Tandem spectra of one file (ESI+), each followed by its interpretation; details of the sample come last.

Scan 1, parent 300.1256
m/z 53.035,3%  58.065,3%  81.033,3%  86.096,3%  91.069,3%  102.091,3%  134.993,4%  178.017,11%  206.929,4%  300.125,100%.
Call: Fragments with one fitting formula: 102.091 C5H12NO+, 81.033 C5H5O+, 58.065 C3H8N+. It comes off at 2.9 min.

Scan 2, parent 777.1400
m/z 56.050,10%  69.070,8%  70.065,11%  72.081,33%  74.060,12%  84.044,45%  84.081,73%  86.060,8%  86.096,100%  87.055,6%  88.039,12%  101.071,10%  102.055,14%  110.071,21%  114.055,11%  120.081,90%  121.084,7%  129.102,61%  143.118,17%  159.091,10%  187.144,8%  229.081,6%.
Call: Fragments with one fitting formula: 159.091 C10H11N2+, 143.118 C7H15N2O+, 129.102 C6H13N2O+, 120.081 C8H10N+, 114.055 C5H8NO2+, 110.071 C5H8N3+, 102.055 C4H8NO2+, 101.071 C4H9N2O+, 88.039 C3H6NO2+, 87.055 C3H7N2O+, 86.096 C5H12N+, 86.060 C4H8NO+, 84.081 C5H10N+, 84.044 C4H6NO+, 74.060 C3H8NO+, 72.081 C4H10N+, 70.065 C4H8N+, 69.070 C5H9+, 56.050 C3H6N+. It comes off at 4.1 min.

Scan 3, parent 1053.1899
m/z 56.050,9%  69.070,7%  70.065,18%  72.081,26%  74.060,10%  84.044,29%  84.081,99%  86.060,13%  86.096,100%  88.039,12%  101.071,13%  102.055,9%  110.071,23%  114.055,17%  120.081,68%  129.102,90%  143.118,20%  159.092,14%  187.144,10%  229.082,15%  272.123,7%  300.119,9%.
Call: Fragments with one fitting formula: 159.092 C10H11N2+, 143.118 C7H15N2O+, 129.102 C6H13N2O+, 120.081 C8H10N+, 114.055 C5H8NO2+, 110.071 C5H8N3+, 102.055 C4H8NO2+, 101.071 C4H9N2O+, 88.039 C3H6NO2+, 86.096 C5H12N+, 86.060 C4H8NO+, 84.081 C5H10N+, 84.044 C4H6NO+, 74.060 C3H8NO+, 72.081 C4H10N+, 70.065 C4H8N+, 69.070 C5H9+, 56.050 C3H6N+. It comes off at 4.3 min.

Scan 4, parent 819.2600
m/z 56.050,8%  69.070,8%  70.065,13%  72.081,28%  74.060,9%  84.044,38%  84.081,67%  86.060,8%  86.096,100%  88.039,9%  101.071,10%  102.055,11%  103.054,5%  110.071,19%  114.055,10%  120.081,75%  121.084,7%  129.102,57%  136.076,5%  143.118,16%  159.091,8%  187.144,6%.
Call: Fragments with one fitting formula: 159.091 C10H11N2+, 143.118 C7H15N2O+, 136.076 C8H10NO+, 129.102 C6H13N2O+, 120.081 C8H10N+, 114.055 C5H8NO2+, 110.071 C5H8N3+, 103.054 C8H7+, 102.055 C4H8NO2+, 101.071 C4H9N2O+, 88.039 C3H6NO2+, 86.096 C5H12N+, 86.060 C4H8NO+, 84.081 C5H10N+, 84.044 C4H6NO+, 74.060 C3H8NO+, 72.081 C4H10N+, 70.065 C4H8N+, 69.070 C5H9+, 56.050 C3H6N+. It comes off at 4.5 min.

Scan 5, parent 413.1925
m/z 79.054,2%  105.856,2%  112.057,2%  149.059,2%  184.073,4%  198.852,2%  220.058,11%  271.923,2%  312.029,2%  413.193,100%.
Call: Ranked ion formulas (unconfirmed): C17H34O9P+ 0.10. Fragments with one fitting formula: 79.054 C6H7+. It comes off at 4.6 min.

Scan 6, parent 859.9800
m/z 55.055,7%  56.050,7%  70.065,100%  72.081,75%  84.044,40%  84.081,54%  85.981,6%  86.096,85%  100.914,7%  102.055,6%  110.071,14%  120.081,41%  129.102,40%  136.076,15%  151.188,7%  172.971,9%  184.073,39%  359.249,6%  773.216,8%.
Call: Fragments with one fitting formula: 136.076 C8H10NO+, 129.102 C6H13N2O+, 120.081 C8H10N+, 110.071 C5H8N3+, 102.055 C4H8NO2+, 86.096 C5H12N+, 84.081 C5H10N+, 84.044 C4H6NO+, 72.081 C4H10N+, 70.065 C4H8N+, 56.050 C3H6N+, 55.055 C4H7+. It comes off at 4.7 min.

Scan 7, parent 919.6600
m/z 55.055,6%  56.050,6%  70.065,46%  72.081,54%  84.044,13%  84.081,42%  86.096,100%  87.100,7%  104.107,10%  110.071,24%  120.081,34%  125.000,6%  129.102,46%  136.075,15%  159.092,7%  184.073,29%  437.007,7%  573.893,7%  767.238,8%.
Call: Fragments with one fitting formula: 159.092 C10H11N2+, 136.075 C8H10NO+, 120.081 C8H10N+, 110.071 C5H8N3+, 104.107 C5H14NO+, 86.096 C5H12N+, 84.081 C5H10N+, 84.044 C4H6NO+, 72.081 C4H10N+, 70.065 C4H8N+, 56.050 C3H6N+, 55.055 C4H7+. It comes off at 4.8 min.

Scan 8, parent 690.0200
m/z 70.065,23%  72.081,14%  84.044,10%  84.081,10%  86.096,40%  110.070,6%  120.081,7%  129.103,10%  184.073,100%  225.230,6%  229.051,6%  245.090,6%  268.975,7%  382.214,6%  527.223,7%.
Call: Fragments with one fitting formula: 129.103 C6H13N2O+, 120.081 C8H10N+, 110.070 C5H8N3+, 86.096 C5H12N+, 84.081 C5H10N+, 84.044 C4H6NO+, 72.081 C4H10N+, 70.065 C4H8N+. It comes off at 4.9 min.

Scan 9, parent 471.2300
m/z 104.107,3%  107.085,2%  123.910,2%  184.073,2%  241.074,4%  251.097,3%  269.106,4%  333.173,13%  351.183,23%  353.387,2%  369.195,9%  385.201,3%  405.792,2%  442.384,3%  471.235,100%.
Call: Fragments with one fitting formula: 107.085 C8H11+, 104.107 C5H14NO+. It comes off at 5.1 min.

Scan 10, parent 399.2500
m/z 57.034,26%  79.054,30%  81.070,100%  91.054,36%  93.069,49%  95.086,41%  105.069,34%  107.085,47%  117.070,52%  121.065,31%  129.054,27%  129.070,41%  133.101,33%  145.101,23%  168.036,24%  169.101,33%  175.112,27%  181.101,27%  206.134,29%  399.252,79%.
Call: Ranked ion formulas (unconfirmed): C18H40O7P+ 0.57; C17H39N2O6S+ 0.11; C23H36NaO4+ 0.11. If right, neutral C18H39O7P, [M+H]+. Under C18H40O7P+: peaks explained: 181.101 C14H13+, 175.112 C12H15O+, 169.101 C13H13+, 145.101 C11H13+, 133.101 C10H13+, 129.070 C10H9+, 129.054 C6H9O3+, 121.065 C8H9O+, 117.070 C9H9+, 107.085 C8H11+, 105.069 C8H9+, 95.086 C7H11+, 93.069 C7H9+, 91.054 C7H7+, 81.070 C6H9+, 79.054 C6H7+, 57.034 C3H5O+. It comes off at 5.4 min.

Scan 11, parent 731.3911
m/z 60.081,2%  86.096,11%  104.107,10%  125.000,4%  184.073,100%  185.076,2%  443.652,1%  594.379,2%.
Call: Fragments with one fitting formula: 104.107 C5H14NO+, 86.096 C5H12N+. It comes off at 6.0 min.

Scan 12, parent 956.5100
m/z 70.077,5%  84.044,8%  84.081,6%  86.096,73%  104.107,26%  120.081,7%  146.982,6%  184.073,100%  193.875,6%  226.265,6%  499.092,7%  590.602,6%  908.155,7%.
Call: Fragments with one fitting formula: 120.081 C8H10N+, 104.107 C5H14NO+, 86.096 C5H12N+, 84.081 C5H10N+, 84.044 C4H6NO+. It comes off at 6.1 min.

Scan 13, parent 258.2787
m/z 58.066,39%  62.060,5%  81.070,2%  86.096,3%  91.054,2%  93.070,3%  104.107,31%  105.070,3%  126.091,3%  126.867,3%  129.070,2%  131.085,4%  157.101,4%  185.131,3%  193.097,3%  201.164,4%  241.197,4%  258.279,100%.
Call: Ion formula probably C16H36NO+. (p = 0.74). It comes off at 6.1 min.
Candidates for C16H36NO [M]+, with the chance of each: 3-hydroxypropyl-dimethyl-undecylazanium, CCCCCCCCCCC[N+](C)(C)CCCO (0.25); other (0.75)
Annotated peaks: m/z 58.066 C3H8N+; m/z 62.060 C2H8NO+ (loss of C14H28); m/z 81.070 C6H9+ (loss of C10H27NO); m/z 86.096 C5H12N+ (loss of C11H24O); m/z 104.107 C5H14NO+ (loss of C11H22); m/z 258.279 C16H36NO+ (precursor)

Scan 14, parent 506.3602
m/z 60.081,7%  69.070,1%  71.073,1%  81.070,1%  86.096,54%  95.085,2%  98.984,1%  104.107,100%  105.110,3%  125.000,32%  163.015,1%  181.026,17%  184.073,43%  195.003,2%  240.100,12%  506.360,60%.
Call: A weak lead: LPC O-18:2, C26H52NO6P, [M+H]+. (p = 0.50). It comes off at 6.6 min.
Annotated peaks: m/z 60.081 C3H10N+; m/z 86.096 C5H12N+; m/z 104.107 C5H14NO+; m/z 125.000 C2H6O4P+; m/z 181.026 C5H10O5P+; m/z 184.073 C5H15NO4P+; m/z 240.100 C8H19NO5P+; m/z 506.360 C26H53NO6P+ (precursor)

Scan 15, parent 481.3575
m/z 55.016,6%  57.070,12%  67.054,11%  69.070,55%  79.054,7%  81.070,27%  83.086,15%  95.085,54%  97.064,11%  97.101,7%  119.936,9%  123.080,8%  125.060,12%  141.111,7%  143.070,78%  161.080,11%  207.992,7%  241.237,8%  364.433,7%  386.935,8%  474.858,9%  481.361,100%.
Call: Fragments with one fitting formula: 143.070 C7H11O3+, 125.060 C7H9O2+, 97.101 C7H13+, 97.064 C6H9O+, 95.085 C7H11+, 83.086 C6H11+, 81.070 C6H9+, 79.054 C6H7+, 69.070 C5H9+, 67.054 C5H7+, 57.070 C4H9+. It comes off at 8.2 min.

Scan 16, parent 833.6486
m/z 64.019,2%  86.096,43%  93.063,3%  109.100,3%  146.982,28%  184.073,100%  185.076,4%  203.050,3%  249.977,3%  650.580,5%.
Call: Ion formula probably C47H91N2NaO6P+. (p = 0.67). It comes off at 8.4 min.
Annotated peaks: m/z 86.096 C5H12N+; m/z 146.982 C2H5NaO4P+

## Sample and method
Organism: Mus musculus
Instrument: Q Exactive
Preparation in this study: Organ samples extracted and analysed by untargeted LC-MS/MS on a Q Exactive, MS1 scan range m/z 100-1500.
Sex: female
Project: ABX 3D Mouse Plates 22-28
Tags: 3DMouse
Accession: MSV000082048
